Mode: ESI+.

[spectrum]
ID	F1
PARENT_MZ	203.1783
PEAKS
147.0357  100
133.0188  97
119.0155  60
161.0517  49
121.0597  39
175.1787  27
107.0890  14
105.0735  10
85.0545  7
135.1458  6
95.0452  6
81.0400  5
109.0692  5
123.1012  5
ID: The ion is C15H23+. This scan alone may not settle the call. Much of the strong signal is not assigned to this ion. RT 21.4 min.

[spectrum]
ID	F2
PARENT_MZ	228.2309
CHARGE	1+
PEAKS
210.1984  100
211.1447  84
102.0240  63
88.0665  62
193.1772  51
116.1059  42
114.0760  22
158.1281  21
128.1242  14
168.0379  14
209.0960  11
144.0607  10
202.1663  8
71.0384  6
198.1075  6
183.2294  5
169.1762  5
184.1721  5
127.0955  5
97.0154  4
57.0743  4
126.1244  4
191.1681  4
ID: Tentative composition C14H30NO+. Much of the strong signal is not assigned to this ion. RT 21.5 min.

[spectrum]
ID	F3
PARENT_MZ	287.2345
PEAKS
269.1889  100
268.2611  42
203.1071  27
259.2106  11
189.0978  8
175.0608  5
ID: The ion is C20H31O+. This scan alone may not settle the call. Much of the strong signal is not assigned to this ion. RT 21.7 min.

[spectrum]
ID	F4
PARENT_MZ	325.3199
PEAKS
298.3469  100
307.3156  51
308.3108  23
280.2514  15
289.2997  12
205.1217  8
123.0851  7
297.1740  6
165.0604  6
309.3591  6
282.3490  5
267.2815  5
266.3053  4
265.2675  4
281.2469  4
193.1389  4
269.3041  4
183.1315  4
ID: The ion is C20H41N2O+. This scan alone may not settle the call. Much of the strong signal is not assigned to this ion. RT 21.7 min.

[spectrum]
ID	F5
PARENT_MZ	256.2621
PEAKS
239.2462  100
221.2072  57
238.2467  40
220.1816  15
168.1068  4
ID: Tentative composition C16H34NO+. Much of the strong signal is not assigned to this ion. RT 21.7 min.

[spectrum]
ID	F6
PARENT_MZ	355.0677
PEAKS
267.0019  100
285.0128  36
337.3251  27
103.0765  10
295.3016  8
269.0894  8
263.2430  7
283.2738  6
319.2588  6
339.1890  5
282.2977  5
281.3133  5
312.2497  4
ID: Reads as siloxane background ion. This scan alone may not settle the call. Estimated probability 0.93. RT 22.0 min.

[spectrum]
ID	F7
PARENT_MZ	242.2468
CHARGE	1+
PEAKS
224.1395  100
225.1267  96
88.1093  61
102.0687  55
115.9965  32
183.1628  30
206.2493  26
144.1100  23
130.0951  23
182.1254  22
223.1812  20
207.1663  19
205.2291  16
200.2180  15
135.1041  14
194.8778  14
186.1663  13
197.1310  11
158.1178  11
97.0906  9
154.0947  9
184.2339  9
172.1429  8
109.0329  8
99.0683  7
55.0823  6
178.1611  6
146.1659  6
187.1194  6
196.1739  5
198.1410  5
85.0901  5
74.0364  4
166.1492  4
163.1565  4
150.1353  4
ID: Tentative composition C15H32NO+. Much of the strong signal is not assigned to this ion. RT 22.0 min.

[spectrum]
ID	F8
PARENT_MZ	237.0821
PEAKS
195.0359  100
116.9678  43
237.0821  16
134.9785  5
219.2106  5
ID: Reads as calcium adduct ion (CaC8H21O3S+). Estimated probability 0.93. RT 22.0 min.

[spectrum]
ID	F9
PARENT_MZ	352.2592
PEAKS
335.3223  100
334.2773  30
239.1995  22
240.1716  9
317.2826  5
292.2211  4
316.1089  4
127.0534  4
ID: The ion is C22H35NNaO+. This ion alone may not settle the call. Much of the strong signal is not assigned to this ion. RT 22.1 min.

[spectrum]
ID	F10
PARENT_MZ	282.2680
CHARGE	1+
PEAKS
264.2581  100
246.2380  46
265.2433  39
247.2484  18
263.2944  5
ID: Neutral losses: NH3 to 265.2433, H2O to 264.2581. RT 22.1 min.

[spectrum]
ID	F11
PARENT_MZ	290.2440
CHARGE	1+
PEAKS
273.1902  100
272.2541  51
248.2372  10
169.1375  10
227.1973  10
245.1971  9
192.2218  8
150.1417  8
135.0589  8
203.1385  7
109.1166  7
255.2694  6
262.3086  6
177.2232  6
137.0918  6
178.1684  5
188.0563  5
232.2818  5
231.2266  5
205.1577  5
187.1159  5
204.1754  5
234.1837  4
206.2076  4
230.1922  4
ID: Tentative composition C17H33NNaO+. This ion alone may not settle the call. RT 22.1 min.

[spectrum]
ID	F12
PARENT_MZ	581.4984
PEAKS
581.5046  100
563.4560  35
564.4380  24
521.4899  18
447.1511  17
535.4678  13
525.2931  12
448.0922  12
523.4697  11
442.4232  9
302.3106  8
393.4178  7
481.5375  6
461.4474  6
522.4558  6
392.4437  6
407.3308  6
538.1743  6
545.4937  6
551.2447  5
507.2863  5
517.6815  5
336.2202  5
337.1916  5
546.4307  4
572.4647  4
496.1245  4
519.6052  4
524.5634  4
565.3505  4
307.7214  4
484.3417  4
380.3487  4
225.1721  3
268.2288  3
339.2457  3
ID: Tentative composition C36H66N2NaO2+. This ion alone may not settle the call. RT 22.3 min.

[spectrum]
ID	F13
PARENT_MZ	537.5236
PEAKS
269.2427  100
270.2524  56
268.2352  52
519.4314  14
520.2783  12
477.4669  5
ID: Tentative composition C34H67N2O2+. The selected precursor is its M+2 isotope peak. RT 22.4 min.

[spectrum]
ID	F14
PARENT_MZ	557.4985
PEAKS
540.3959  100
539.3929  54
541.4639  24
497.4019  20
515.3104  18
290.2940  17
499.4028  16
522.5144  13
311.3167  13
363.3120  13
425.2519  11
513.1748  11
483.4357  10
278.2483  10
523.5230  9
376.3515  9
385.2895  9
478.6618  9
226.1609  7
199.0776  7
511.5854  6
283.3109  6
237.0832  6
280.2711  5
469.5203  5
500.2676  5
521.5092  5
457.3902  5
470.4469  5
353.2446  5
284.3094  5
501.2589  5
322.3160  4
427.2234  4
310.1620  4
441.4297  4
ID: Tentative composition C34H66N2NaO2+. This ion alone may not settle the call. Much of the strong signal is not assigned to this ion. RT 22.5 min.

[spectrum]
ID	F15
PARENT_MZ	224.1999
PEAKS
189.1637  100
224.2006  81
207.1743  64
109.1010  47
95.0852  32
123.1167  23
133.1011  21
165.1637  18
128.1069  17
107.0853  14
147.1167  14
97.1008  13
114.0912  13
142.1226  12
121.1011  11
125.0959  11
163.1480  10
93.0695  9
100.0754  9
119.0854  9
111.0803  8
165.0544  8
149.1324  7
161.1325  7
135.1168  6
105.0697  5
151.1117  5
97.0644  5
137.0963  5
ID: Tentatively the lipid FA 14:2 amide (C14H25NO, [M+H]+). Estimated probability 0.75. RT 22.5 min.
Peaks: m/z 93.0695 C7H9+; m/z 95.0852 C7H11+; m/z 97.0644 C6H9O+; m/z 97.1008 C7H13+; m/z 100.0754 C5H10NO+; m/z 105.0697 C8H9+; m/z 107.0853 C8H11+; m/z 109.1010 C8H13+; m/z 111.0803 C7H11O+; m/z 114.0912 C6H12NO+; m/z 119.0854 C9H11+; m/z 121.1011 C9H13+; m/z 123.1167 C9H15+; m/z 125.0959 C8H13O+ loss of C6H13N; m/z 128.1069 C7H14NO+ loss of C7H12; m/z 135.1168 C10H15+ loss of C4H11NO; m/z 137.0963 C9H13O+ loss of C5H13N; m/z 142.1226 C8H16NO+ loss of C6H10; m/z 147.1167 C11H15+ loss of C3H11NO; m/z 149.1324 C11H17+ loss of C3H9NO; m/z 151.1117 C10H15O+ loss of C4H11N; m/z 161.1325 C12H17+ loss of C2H9NO; m/z 163.1480 C12H19+ loss of C2H7NO; m/z 165.1637 C12H21+ loss of C2H5NO; m/z 189.1637 C14H21+ loss of H2O + NH3; m/z 207.1743 C14H23O+ loss of NH3; m/z 224.2006 C14H26NO+ (precursor)

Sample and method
Organism: Homo sapiens
Mass spectrometer: LTQ Orbitrap Velos
Preparation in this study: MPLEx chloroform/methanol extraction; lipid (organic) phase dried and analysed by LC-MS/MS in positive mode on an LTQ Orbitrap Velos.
Treatment: MERS-CoV delta4b mutant infection
Material: Calu-3 2B4 cells
Time: 3 hours
Method: lipidomics, positive mode
Dataset: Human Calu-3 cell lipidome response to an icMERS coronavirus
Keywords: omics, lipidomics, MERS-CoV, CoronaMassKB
